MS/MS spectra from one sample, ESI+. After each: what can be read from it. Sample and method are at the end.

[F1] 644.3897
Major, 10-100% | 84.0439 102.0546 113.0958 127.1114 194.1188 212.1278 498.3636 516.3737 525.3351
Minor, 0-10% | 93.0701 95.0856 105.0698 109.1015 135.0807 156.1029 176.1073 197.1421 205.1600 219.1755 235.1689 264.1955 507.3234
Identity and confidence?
Fragments with one fitting formula: 127.1114 C8H15O+, 113.0958 C7H13O+, 102.0546 C4H8NO2+, 95.0856 C7H11+, 93.0701 C7H9+, 84.0439 C4H6NO+. tR 8.6 min.

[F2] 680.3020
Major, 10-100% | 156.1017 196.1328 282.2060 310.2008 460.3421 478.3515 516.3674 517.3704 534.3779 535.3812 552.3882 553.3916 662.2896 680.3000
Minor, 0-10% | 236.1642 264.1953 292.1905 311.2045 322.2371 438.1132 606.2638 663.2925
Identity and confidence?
Precursor loses H2O to 662.2896. Fragments with one fitting formula: 156.1017 C8H14NO2+. tR 8.6 min.

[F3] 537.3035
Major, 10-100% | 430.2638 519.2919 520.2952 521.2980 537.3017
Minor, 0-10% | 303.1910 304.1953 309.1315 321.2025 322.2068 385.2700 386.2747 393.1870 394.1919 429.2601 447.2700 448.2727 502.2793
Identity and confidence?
C27H46NaO9+; most likely C27H46O9 as [M+Na]+. No structure assigned. Much of the strong signal is not assigned to this ion. tR 8.6 min.

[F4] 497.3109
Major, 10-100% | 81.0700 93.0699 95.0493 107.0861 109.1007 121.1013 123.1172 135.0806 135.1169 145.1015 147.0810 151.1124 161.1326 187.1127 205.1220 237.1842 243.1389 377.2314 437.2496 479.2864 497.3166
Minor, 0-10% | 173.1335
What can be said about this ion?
Fragments with one fitting formula: 135.1169 C10H15+, 135.0806 C9H11O+, 121.1013 C9H13+, 109.1007 C8H13+, 95.0493 C6H7O+, 93.0699 C7H9+, 81.0700 C6H9+. tR 8.6 min.

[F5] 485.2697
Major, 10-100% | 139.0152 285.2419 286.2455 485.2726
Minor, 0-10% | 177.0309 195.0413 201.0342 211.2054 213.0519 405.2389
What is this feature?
Formula candidates: C22H46O7PS+ (score 0.57, explains 85%). If right, neutral C22H45O7PS, [M+H]+. Under C22H46O7PS+: peaks explained: 405.2389 C20H38O6P+, 285.2419 C17H33O3+, 213.0519 C6H14O6P+, 139.0152 C3H8O4P+. tR 8.6 min.

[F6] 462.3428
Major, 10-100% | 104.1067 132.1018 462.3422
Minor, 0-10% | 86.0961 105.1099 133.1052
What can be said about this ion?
[M+H]+ of C24H47NO7; a weak lead is LDGCC 14:0, CCCCCCCCCCCCCC(=O)OCC(O)COC(OCC[N+](C)(C)C)C(=O)[O-] or something close to it. (p = 0.63). tR 8.7 min.
Peak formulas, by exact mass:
- m/z 462.3422 C24H48NO7+ precursor
- m/z 132.1018 C6H14NO2+
- m/z 104.1067 C5H14NO+
Structure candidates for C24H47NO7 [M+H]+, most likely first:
- 63% LDGCC 14:0, CCCCCCCCCCCCCC(=O)OCC(O)COC(OCC[N+](C)(C)C)C(=O)[O-]
- 37% none of these

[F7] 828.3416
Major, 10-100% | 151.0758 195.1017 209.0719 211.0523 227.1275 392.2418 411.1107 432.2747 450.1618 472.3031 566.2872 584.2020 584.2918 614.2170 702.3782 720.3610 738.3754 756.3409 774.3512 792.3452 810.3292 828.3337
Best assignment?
Precursor loses H2O to 810.3292. tR 8.7 min.

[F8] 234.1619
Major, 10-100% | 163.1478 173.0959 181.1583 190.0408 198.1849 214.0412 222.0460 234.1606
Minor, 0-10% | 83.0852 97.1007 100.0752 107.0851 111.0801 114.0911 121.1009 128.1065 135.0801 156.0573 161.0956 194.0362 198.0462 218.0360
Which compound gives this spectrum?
Best ion formula, uncertain: C12H25ClNO+. tR 8.7 min.

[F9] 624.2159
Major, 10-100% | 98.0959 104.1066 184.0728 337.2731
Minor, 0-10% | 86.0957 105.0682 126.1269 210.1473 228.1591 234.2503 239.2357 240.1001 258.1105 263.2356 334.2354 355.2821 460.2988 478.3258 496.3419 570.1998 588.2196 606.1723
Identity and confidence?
Fragments with one fitting formula: 104.1066 C5H14NO+, 98.0959 C6H12N+, 86.0957 C5H12N+. Often a marker: 104.1066 (choline); isomers are possible. tR 8.8 min.

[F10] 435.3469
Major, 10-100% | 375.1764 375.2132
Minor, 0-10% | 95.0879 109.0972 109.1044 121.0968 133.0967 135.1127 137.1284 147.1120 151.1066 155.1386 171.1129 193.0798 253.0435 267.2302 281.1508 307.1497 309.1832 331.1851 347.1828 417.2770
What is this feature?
Ion formula C27H47O4+; adduct and structure open. This scan alone may not settle the call. tR 8.8 min.

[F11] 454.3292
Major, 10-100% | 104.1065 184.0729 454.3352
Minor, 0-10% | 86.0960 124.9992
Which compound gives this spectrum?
Likely the lipid LPC O-14:0 (C22H48NO6P, [M+H]+). (p = 0.80). tR 8.8 min.
Peak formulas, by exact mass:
- m/z 184.0729 C5H15NO4P+
- m/z 104.1065 C5H14NO+
- m/z 86.0960 C5H12N+

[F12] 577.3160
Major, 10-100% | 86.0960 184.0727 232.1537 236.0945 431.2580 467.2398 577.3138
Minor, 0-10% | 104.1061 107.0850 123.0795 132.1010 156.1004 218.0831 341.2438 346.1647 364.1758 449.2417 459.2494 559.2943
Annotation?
Precursor loses C6H10O4 to 431.2580. Fragments with one fitting formula: 86.0960 C5H12N+. tR 8.8 min.

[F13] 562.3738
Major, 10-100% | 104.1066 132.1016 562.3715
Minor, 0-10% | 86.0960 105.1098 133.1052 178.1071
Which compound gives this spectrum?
[M+H]+ of C32H51NO7; a weak lead is LDGCC 22:6, CCC=CCC=CCC=CCC=CCC=CCC=CCCC(=O)OCC(O)COC(OCC[N+](C)(C)C)C(=O)[O-] or something close to it. (p = 0.65). tR 8.9 min.
Peak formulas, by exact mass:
- m/z 562.3715 C32H52NO7+ precursor
- m/z 178.1071 C7H16NO4+
- m/z 132.1016 C6H14NO2+
- m/z 104.1066 C5H14NO+
Structure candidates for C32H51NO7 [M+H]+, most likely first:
- 65% LDGCC 22:6, CCC=CCC=CCC=CCC=CCC=CCC=CCCC(=O)OCC(O)COC(OCC[N+](C)(C)C)C(=O)[O-]
- 3% CCC=CCC=CCC=CCC=CCC=CCC=CCCC(=O)OC(CO)COC(OCC[N+](C)(C)C)C(=O)[O-] (in silico)
- 32% none of these

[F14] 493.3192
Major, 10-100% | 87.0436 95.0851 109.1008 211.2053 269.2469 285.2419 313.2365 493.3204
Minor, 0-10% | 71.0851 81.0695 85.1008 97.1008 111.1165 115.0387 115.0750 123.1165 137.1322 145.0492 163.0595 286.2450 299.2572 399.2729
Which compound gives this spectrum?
Formula candidates: C25H49O7S+ (score 0.84, explains 96%). If right, neutral C25H48O7S, [M+H]+. Under C25H49O7S+: fragment formulas: 399.2729 C22H39O6+, 313.2365 C18H33O4+, 299.2572 C18H35O3+, 285.2419 C17H33O3+, 269.2469 C17H33O2+, 211.2053 C14H27O+, 163.0595 C6H11O5+, 145.0492 C6H9O4+, 137.1322 C10H17+, 123.1165 C9H15+, 115.0750 C6H11O2+, 115.0387 C5H7O3+, 111.1165 C8H15+, 109.1008 C8H13+, 97.1008 C7H13+, 95.0851 C7H11+, 87.0436 C4H7O2+, 85.1008 C6H13+, 81.0695 C6H9+, 71.0851 C5H11+. tR 8.9 min.

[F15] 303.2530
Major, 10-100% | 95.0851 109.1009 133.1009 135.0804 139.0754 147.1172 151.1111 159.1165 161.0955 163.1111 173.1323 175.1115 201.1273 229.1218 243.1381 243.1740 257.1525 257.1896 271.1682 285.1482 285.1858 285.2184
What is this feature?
Best ion formula, uncertain: C17H35O4+. Another ion of the same compound would help confirm this. tR 9.1 min.

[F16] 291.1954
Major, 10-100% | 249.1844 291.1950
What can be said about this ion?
[M+H]+ of C18H26O3, probably Octinoxate, CCCCC(CC)COC(=O)C=Cc1ccc(OC)cc1. This scan alone may not settle the call. (p = 0.83). tR 9.1 min.
Peak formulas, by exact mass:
- m/z 291.1950 C18H27O3+ precursor
- m/z 249.1844 C16H25O2+ (loss of C2H2O)
Structure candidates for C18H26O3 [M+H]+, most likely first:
- 83% Octinoxate, CCCCC(CC)COC(=O)C=Cc1ccc(OC)cc1
- 4% COc1cc(C)c(OC(C)=O)c2c1C(C)CCC2C(C)C
- 13% none of these

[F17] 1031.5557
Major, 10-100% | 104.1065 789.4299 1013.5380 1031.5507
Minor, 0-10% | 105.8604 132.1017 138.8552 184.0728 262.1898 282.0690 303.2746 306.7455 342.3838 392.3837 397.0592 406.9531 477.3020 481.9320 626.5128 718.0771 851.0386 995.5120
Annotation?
Fragments with one fitting formula: 132.1017 C6H14NO2+, 104.1065 C5H14NO+. Often a marker: 104.1065 (choline); isomers are possible. tR 9.2 min.

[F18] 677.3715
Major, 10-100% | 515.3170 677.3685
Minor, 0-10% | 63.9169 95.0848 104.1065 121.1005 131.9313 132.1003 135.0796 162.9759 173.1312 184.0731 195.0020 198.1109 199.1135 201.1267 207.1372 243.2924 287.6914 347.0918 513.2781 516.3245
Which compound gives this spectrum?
Best ion formula, uncertain: C31H58NaO14+. tR 9.2 min.
Peak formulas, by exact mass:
- m/z 677.3685 C31H58NaO14+ precursor
- m/z 515.3170 C25H48NaO9+ (loss of C6H10O5)
- m/z 207.1372 C13H19O2+
- m/z 201.1267 C14H17O+
- m/z 184.0731 C9H12O4+•
- m/z 173.1312 C13H17+
- m/z 135.0796 C9H11O+
- m/z 121.1005 C9H13+
- m/z 95.0848 C7H11+

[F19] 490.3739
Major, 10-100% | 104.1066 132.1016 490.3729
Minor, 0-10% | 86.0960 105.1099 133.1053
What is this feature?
[M+H]+ of C26H51NO7; probably LDGCC 16:0, CCCCCCCCCCCCCCCC(=O)OCC(O)COC(OCC[N+](C)(C)C)C(=O)[O-] or a near isomer. (p = 0.84). tR 9.2 min.
Peak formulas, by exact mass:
- m/z 490.3729 C26H52NO7+ precursor
- m/z 132.1016 C6H14NO2+
- m/z 104.1066 C5H14NO+
Structure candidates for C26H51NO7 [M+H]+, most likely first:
- 84% LDGCC 16:0, CCCCCCCCCCCCCCCC(=O)OCC(O)COC(OCC[N+](C)(C)C)C(=O)[O-]
- 16% none of these

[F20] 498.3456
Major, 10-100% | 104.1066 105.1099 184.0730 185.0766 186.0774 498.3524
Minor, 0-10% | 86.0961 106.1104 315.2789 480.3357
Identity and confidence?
Best ion formula, uncertain: C24H51NO7P+. The selected precursor is its M+2 isotope peak. (p = 0.61). tR 9.3 min.

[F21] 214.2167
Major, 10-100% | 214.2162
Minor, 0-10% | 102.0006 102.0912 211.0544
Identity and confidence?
Ion formula C13H28NO+; adduct and structure open. This scan alone may not settle the call. tR 9.4 min.

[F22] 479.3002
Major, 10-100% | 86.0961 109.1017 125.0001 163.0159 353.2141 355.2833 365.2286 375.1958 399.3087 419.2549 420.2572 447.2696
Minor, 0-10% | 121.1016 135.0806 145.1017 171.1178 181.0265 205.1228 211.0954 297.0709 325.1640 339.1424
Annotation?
Fragments with one fitting formula: 135.0806 C9H11O+, 86.0961 C5H12N+. Often a marker: 86.0961 (leucine or isoleucine immonium); isomers are possible. tR 9.4 min.

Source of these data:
Source given for the study: environmental samples
Acquired on: LTQ Orbitrap Elite
Material: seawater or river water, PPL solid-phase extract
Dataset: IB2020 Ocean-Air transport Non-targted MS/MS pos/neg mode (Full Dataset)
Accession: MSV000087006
